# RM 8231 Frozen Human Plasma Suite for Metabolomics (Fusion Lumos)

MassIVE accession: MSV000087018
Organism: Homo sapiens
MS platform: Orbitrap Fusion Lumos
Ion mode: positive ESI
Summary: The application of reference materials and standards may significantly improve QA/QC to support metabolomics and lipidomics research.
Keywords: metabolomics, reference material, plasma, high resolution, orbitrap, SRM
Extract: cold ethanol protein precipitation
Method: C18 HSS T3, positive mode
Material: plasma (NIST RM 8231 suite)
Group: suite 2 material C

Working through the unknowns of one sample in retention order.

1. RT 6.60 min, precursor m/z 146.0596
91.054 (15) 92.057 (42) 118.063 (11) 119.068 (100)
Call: The ion is C9H8NO+. May be an in-source fragment. Some main peaks are unassigned, so the spectrum may be mixed.

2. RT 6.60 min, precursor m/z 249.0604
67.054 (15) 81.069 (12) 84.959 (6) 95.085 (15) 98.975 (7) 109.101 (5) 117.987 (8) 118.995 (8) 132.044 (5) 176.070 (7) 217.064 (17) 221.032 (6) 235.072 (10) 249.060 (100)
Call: Unknown.

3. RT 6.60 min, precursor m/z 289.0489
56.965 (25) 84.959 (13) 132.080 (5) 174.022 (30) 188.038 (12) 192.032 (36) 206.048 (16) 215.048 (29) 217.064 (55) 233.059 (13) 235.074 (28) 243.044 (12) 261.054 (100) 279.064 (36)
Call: Neutral losses: CO to 261.054, CH2O2 to 243.044, C2H2O3 to 215.048.

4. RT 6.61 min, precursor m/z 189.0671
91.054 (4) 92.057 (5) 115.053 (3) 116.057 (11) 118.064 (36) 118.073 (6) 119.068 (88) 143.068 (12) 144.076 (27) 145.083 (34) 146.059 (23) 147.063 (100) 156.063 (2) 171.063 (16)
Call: Unassigned.

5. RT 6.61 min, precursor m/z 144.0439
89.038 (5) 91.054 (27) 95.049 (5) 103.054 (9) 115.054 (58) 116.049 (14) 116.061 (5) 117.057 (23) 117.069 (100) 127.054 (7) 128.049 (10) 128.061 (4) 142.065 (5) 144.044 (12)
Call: Best ion formula, uncertain: C9H6NO+. The call may need more than this one scan.

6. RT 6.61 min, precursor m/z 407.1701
157.075 (20)[C10H9N2+] 203.081 (85)[C11H11N2O2+] 256.099 (18) 257.106 (36)[C18H13N2+] 269.106 (25)[C19H13N2+] 271.122 (59)[C19H15N2+] 281.106 (53)[C20H13N2+] 283.122 (40)[C20H15N2+] 285.101 (21)[C19H13N2O+] 317.127 (18)[C20H17N2O2+ (C2H6N2O2 lost)] 327.111 (100)[C21H15N2O2+ (CH8N2O2 lost)] 344.137 (23)[C21H18N3O2+ (CH5NO2 lost)] 373.117 (27) 390.143 (59)[C22H20N3O4+ (NH3 lost)]
Call: C22H23N4O4+; most likely C22H22N4O4 as [M+H]+. No structure assigned.
Structure candidates for C22H22N4O4 [M+H]+, most likely first: NC(Cc1c(-c2[nH]c3ccccc3c2CC(N)C(=O)O)[nH]c2ccccc12)C(=O)O 48%; CC(N)(C(=O)O)c1c(-n2cc(CC(N)C(=O)O)c3ccccc32)[nH]c2ccccc12 8%; something else 44%

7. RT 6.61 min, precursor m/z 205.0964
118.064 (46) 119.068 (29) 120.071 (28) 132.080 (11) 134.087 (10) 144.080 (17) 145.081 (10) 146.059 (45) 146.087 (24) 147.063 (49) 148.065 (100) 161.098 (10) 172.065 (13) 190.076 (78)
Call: The ion is C11H13N2O2+. Some main peaks are unassigned, so the spectrum may be mixed.

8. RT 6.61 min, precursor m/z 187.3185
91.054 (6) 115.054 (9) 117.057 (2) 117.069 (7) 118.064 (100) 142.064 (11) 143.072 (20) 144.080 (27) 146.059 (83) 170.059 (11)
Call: Unknown.
